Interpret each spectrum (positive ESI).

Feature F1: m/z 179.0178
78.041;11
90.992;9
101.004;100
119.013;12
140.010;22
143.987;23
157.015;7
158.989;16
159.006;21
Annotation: Best ion formula, uncertain: C4H12NaO2S2+. This scan alone may not settle the call. Observed at 0.5 min.

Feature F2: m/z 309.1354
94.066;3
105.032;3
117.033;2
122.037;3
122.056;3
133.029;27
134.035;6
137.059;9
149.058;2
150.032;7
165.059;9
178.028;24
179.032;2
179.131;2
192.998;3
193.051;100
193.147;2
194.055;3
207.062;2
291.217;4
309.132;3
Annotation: Tentatively COc1cc2ccc(=O)oc2cc1OCC(O)C(C)(C)OC (C16H20O6, [M+H]+). (p = 0.60). Observed at 2.6 min.
Ranked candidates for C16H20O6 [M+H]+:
- COc1cc2ccc(=O)oc2cc1OCC(O)C(C)(C)OC (60%)
- not listed (40%)
Peak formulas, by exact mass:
- m/z 309.132 precursor
- m/z 193.051 C10H9O4+ (loss of C6H12O2)
- m/z 137.059 C8H9O2+ (loss of C8H12O4)
- m/z 133.029 C8H5O2+ (loss of C8H16O4)

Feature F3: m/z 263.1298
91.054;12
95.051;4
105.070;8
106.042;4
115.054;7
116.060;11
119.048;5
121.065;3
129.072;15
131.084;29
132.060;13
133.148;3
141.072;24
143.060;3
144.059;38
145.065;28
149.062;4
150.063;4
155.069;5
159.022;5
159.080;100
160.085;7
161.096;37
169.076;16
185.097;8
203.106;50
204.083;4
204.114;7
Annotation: Ion C15H19O4+, likely [M+H]+ of C15H18O4; structure open. (p = 0.72). Observed at 2.9 min.
Peak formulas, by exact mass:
- m/z 203.106 C13H15O2+ (loss of C2H4O2)
- m/z 185.097 C13H13O+ (loss of C2H6O3)
- m/z 161.096 C11H13O+ (loss of C4H6O3)
- m/z 159.080 C11H11O+ (loss of C4H8O3)
- m/z 155.069 C8H11O3+ (loss of C7H8O)
- m/z 145.065 C10H9O+ (loss of C5H10O3)
- m/z 141.072 C11H9+ (loss of C4H10O4)
- m/z 131.084 C10H11+ (loss of C5H8O4)
- m/z 129.072 C10H9+ (loss of C5H10O4)
- m/z 119.048 C8H7O+ (loss of C7H12O3)
- m/z 115.054 C9H7+ (loss of C6H12O4)
- m/z 105.070 C8H9+ (loss of C7H10O4)
- m/z 91.054 C7H7+ (loss of C8H12O4)

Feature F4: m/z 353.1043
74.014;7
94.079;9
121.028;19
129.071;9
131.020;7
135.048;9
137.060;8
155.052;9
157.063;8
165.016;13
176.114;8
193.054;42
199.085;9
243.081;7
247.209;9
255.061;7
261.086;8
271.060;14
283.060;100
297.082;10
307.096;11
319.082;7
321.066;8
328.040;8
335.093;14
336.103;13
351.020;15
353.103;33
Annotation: Best ion formula, uncertain: C20H17O6+. This scan alone may not settle the call. (p = 0.54). Observed at 3.0 min.
Ranked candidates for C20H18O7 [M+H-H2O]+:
- Sesaminone, O=C(c1ccc2c(c1)OCO2)C1COC(c2ccc3c(c2)OCO3)C1CO (6%)
- paulownin, OC12COC(c3ccc4c(c3)OCO4)C1COC2c1ccc2c(c1)OCO2 (4%)
- 4-Hydroxysesamin, OC1OC(c2ccc3c(c2)OCO3)C2COC(c3ccc4c(c3)OCO4)C12 (4%)
- not listed (86%)
Peak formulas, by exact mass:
- m/z 353.103 precursor
- m/z 335.093 C20H15O5+ (loss of H2O)
- m/z 307.096 C19H15O4+ (loss of CH2O2)
- m/z 283.060 C16H11O5+ (loss of C4H6O)
- m/z 271.060 C15H11O5+ (loss of C5H6O)
- m/z 243.081 C18H11O+ (loss of C2H6O5)
- m/z 165.016 C8H5O4+ (loss of C12H12O2)
- m/z 137.060 C8H9O2+
- m/z 129.071 C10H9+
- m/z 121.028 C7H5O2+

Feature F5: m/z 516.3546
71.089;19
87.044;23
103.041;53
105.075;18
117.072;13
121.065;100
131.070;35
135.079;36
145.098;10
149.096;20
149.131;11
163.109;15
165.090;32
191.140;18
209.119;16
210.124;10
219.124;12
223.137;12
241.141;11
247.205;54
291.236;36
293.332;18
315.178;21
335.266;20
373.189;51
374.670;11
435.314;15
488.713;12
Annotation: Best ion formula, uncertain: C27H50NO8+. This scan alone may not settle the call. (p = 0.73). Observed at 4.1 min.
Peak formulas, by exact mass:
- m/z 435.314 C26H43O5+ (loss of CH7NO3)
- m/z 373.189 C18H29O8+ (loss of C9H21N)
- m/z 315.178 C16H27O6+
- m/z 247.205 C17H27O+
- m/z 241.141 C13H21O4+
- m/z 219.124 C10H19O5+
- m/z 209.119 C12H17O3+
- m/z 165.090 C10H13O2+
- m/z 149.131 C11H17+
- m/z 149.096 C10H13O+
- m/z 135.079 C9H11O+
- m/z 131.070 C6H11O3+
- m/z 121.065 C8H9O+
- m/z 103.041 C4H7O3+
- m/z 87.044 C4H7O2+

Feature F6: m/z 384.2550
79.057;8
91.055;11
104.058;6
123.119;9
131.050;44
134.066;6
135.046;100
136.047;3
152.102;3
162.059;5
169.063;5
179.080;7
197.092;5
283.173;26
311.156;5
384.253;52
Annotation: Ion formula C24H34NO3+; adduct and structure open. Observed at 4.3 min.

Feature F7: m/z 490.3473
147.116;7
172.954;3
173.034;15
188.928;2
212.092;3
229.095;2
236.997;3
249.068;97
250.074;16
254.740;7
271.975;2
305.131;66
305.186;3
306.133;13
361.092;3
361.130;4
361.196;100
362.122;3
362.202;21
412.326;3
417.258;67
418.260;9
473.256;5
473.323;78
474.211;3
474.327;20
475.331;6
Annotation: Best ion formula, uncertain: C29H49NO3P+. This scan alone may not settle the call. (p = 0.74). Observed at 5.2 min.
Ranked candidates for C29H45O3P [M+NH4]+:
- bis(2,4-ditert-butylphenyl) methyl phosphite, COP(Oc1ccc(C(C)(C)C)cc1C(C)(C)C)Oc1ccc(C(C)(C)C)cc1C(C)(C)C (25%)
- CC(C)(C)c1ccc(OP(C)(=O)Oc2ccc(C(C)(C)C)cc2C(C)(C)C)c(C(C)(C)C)c1 (7%)
- not listed (68%)
Peak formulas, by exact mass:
- m/z 473.323 C29H46O3P+ (loss of NH3)
- m/z 417.258 C25H38O3P+ (loss of C4H11N)
- m/z 361.196 C21H30O3P+ (loss of C8H19N)
- m/z 305.131 C17H22O3P+ (loss of C12H27N)
- m/z 147.116 C11H15+

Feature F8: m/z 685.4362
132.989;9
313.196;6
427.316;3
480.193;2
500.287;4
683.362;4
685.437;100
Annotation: Best ion formula, uncertain: C42H63NaO4P+. Another ion of the same compound would help confirm this. Observed at 6.9 min.

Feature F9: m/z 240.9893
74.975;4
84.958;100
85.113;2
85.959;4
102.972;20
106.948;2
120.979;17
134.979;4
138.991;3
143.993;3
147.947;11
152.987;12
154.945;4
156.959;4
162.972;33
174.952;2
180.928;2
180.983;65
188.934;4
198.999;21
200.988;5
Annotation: Reads as inorganic or metal-containing ion. (p = 0.80). Observed at 7.8 min.

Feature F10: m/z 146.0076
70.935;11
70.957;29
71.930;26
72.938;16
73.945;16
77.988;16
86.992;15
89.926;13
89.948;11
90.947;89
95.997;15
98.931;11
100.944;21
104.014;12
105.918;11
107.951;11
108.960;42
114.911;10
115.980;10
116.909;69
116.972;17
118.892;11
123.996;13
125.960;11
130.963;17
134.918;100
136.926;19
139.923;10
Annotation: Reads as inorganic or metal-containing ion. This scan alone may not settle the call. (p = 0.78). Observed at 7.8 min.

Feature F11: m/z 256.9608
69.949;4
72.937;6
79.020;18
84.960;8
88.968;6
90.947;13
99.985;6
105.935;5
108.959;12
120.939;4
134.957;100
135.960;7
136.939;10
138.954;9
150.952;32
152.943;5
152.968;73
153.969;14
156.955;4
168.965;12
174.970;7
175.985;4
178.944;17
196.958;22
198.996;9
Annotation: Reads as inorganic or metal-containing ion. (p = 0.80). Observed at 7.9 min.

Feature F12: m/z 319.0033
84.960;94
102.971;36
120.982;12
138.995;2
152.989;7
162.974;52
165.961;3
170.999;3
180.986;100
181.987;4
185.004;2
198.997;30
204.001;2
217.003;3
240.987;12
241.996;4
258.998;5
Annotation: Reads as inorganic or metal-containing ion. (p = 0.80). Observed at 7.9 min.

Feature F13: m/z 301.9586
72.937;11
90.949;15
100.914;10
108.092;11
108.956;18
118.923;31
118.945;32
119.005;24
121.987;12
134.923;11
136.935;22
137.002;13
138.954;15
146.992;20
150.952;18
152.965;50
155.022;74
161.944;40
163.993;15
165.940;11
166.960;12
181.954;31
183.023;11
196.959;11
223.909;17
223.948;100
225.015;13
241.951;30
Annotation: Reads as inorganic or metal-containing ion. This scan alone may not settle the call. (p = 0.75). Observed at 8.0 min.

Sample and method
Instrument: Maxis II HD Bruker q-TOF
Study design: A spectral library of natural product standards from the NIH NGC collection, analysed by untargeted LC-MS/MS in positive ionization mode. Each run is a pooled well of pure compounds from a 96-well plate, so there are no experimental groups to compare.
Preparation in this study: Pooled pure compounds per plate column, analysed by LC-ESI-MS/MS on a Maxis II HD Bruker q-TOF in positive mode with one LC method.
Sample: run type: standard; material: 5,7-dihydroxy-2-(4-hydroxyphenyl)chromen-4-one
Dataset: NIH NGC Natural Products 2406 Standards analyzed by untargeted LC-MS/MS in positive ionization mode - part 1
